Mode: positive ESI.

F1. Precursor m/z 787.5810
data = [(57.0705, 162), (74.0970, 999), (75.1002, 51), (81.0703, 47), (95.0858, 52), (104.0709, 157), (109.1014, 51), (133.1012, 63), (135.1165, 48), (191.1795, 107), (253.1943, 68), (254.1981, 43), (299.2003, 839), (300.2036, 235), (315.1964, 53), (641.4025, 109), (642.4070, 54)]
Fragments with one fitting formula: 109.1014 C8H13+, 104.0709 C4H10NO2+, 95.0858 C7H11+, 74.0970 C4H12N+. Retention 11.4 min.

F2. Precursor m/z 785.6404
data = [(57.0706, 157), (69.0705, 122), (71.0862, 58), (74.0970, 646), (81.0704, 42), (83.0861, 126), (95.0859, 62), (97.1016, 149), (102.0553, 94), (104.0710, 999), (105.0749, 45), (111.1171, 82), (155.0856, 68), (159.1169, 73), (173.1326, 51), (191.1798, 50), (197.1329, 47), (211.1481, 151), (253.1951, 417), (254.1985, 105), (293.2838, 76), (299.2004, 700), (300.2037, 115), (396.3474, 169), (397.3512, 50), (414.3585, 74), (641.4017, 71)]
Fragments with one fitting formula: 155.0856 C12H11+, 111.1171 C8H15+, 104.0710 C4H10NO2+, 102.0553 C4H8NO2+, 97.1016 C7H13+, 95.0859 C7H11+, 83.0861 C6H11+. Retention 11.4 min.

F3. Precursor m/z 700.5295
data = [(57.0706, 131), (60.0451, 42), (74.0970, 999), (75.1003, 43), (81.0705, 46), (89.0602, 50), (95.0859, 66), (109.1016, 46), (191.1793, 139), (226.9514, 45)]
Candidate ion formulas, none certain: C46H70NO4+, score 0.54. If C46H70NO4+: assigned ions: 191.1793 C14H23+, 109.1016 C8H13+, 95.0859 C7H11+, 81.0705 C6H9+, 74.0970 C4H12N+, 60.0451 C2H6NO+, 57.0706 C4H9+. Retention 11.5 min.

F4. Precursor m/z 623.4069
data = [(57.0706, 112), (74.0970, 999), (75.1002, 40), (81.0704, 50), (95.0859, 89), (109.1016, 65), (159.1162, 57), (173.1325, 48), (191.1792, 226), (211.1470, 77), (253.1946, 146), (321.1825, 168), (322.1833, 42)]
Fragments with one fitting formula: 109.1016 C8H13+, 95.0859 C7H11+, 74.0970 C4H12N+. Retention 11.5 min.

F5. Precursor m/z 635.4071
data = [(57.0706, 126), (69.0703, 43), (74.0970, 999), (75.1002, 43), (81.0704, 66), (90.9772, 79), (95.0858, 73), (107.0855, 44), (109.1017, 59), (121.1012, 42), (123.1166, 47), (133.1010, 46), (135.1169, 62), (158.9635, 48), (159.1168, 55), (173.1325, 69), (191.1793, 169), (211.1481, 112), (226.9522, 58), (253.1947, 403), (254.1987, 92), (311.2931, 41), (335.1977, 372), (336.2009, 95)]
Fragments with one fitting formula: 109.1017 C8H13+, 95.0858 C7H11+, 81.0704 C6H9+, 74.0970 C4H12N+. Retention 11.5 min.

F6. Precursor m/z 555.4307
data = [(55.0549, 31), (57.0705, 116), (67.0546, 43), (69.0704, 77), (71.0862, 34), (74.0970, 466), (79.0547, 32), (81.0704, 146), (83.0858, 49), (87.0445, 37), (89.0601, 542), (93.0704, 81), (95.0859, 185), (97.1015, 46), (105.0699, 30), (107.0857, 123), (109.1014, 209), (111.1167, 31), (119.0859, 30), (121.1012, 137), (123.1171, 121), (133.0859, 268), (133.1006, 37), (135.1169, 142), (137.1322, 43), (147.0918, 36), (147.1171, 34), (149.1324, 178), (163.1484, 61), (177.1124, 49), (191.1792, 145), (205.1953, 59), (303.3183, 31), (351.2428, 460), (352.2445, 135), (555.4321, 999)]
Fragments with one fitting formula: 163.1484 C12H19+, 149.1324 C11H17+, 147.0918 C9H11N2+, 119.0859 C9H11+, 111.1167 C8H15+, 109.1014 C8H13+, 107.0857 C8H11+, 105.0699 C8H9+, 97.1015 C7H13+, 95.0859 C7H11+, 93.0704 C7H9+, 89.0601 C4H9O2+, 87.0445 C4H7O2+, 83.0858 C6H11+, 81.0704 C6H9+, 79.0547 C6H7+, 74.0970 C4H12N+, 69.0704 C5H9+, 67.0546 C5H7+. Possible markers: 89.0601 (polyethylene glycol unit). Retention 11.4 min.

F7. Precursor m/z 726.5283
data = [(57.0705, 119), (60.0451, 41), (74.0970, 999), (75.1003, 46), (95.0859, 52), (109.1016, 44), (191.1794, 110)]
Fragments with one fitting formula: 95.0859 C7H11+, 74.0970 C4H12N+. Retention 11.3 min.

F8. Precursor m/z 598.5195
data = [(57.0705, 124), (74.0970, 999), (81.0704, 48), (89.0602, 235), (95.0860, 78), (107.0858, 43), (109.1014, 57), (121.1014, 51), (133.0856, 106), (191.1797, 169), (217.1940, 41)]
Fragments with one fitting formula: 109.1014 C8H13+, 95.0860 C7H11+, 89.0602 C4H9O2+, 74.0970 C4H12N+. Possible markers: 89.0602 (polyethylene glycol unit). Retention 11.5 min.

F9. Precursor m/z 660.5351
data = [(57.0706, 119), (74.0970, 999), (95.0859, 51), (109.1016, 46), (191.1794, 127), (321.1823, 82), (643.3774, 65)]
Candidate ion formulas, none certain: C44H70NO3+, score 0.59. If C44H70NO3+: assigned ions: 191.1794 C14H23+, 109.1016 C8H13+, 95.0859 C7H11+, 57.0706 C4H9+. Retention 11.5 min.

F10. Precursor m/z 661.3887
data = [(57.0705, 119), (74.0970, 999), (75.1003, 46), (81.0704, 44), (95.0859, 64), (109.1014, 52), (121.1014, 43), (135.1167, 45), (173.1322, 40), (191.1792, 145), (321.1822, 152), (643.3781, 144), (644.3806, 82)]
Fragments with one fitting formula: 109.1014 C8H13+, 95.0859 C7H11+, 74.0970 C4H12N+. Retention 11.5 min.

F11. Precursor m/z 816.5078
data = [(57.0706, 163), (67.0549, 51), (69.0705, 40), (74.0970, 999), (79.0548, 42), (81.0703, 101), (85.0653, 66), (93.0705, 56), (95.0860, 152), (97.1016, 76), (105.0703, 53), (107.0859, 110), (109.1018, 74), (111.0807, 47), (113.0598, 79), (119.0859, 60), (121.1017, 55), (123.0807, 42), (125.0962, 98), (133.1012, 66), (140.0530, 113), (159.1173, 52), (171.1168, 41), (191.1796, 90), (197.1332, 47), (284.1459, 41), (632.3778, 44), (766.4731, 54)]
Fragments with one fitting formula: 125.0962 C8H13O+, 119.0859 C9H11+, 113.0598 C6H9O2+, 109.1018 C8H13+, 107.0859 C8H11+, 105.0703 C8H9+, 97.1016 C7H13+, 95.0860 C7H11+, 85.0653 C5H9O+, 81.0703 C6H9+. Retention 11.4 min.

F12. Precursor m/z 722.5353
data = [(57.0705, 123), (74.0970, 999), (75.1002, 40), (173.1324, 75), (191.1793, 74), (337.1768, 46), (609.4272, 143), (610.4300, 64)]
Fragments with one fitting formula: 74.0970 C4H12N+. Retention 11.5 min.

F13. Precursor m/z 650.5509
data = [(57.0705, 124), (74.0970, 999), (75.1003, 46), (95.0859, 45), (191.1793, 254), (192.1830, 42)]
Candidate ion formulas, none certain: C43H72NO3+, score 0.63. If C43H72NO3+: fragments: 191.1793 C14H23+, 95.0859 C7H11+, 74.0970 C4H12N+, 57.0705 C4H9+. Retention 11.4 min.

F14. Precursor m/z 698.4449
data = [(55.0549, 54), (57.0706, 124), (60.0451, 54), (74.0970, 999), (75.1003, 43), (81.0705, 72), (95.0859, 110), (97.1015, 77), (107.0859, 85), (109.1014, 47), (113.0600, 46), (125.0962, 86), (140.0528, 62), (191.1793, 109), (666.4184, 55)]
Candidate ion formulas, none certain: C37H64NO11+, score 0.08. Fragments with one fitting formula: 125.0962 C8H13O+, 107.0859 C8H11+, 97.1015 C7H13+, 95.0859 C7H11+, 81.0705 C6H9+, 74.0970 C4H12N+. Retention 11.5 min.

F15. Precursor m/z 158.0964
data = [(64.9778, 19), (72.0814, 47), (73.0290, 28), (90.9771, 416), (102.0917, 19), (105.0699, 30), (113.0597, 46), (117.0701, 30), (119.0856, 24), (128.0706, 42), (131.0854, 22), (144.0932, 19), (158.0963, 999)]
Ion formula probably C11H12N+. Possibly formed in the source. Retention 11.4 min.

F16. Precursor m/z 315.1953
data = [(69.0703, 78, "C5H9+"), (74.0969, 142), (81.0702, 103, "C6H9+"), (95.0857, 150, "C7H11+"), (107.0853, 115, "C8H11+"), (109.1012, 181, "C8H13+"), (121.1007, 97), (123.1165, 75), (131.0854, 105), (133.1008, 122), (147.0806, 165, "C10H11O+"), (147.1163, 98), (149.0964, 177, "C10H13O+"), (159.1166, 86), (163.1116, 84, "C11H15O+"), (171.0800, 106, "C12H11O+"), (187.1116, 999, "C13H15O+"), (188.1149, 162), (197.1320, 81, "C15H17+"), (199.1104, 94), (201.0914, 177, "C13H13O2+"), (205.0861, 80, "C12H13O3+"), (213.0909, 187, "C14H13O2+"), (213.1271, 85, "C15H17O+"), (219.1018, 253, "C13H15O3+"), (227.1429, 105, "C16H19O+"), (231.1009, 110), (241.1221, 77, "C16H17O2+"), (253.1939, 80), (259.1319, 81), (269.1911, 228, "C19H25O+"), (271.2046, 230), (297.1841, 411), (298.1898, 181), (299.1970, 122), (315.1953, 461, "C20H27O3+ (precursor)")]
C20H27O3+; most likely C20H26O3 as [M+H]+. No structure assigned. (p = 0.84). Retention 11.3 min.
Structure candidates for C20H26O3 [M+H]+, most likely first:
CC(C)c1ccc2c(c1)C(=O)CC1C(C)(C(=O)O)CCCC21C, p=7%
12-Oxograndiflorenic acid, C=C1CC23CCC4C(C)(C(=O)O)CCCC4(C)C2=CC(=O)C1C3, p=4%
something else, p=89%

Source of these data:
Source given for the study: environmental samples
Acquired on: Q Exactive HF
Preparation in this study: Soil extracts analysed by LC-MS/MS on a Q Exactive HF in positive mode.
Material: forest soil
Setting: forest
Method: positive mode LC-MS/MS, Q Exactive HF
Title: Tuebingen Forest Soil Meta-Metabolome
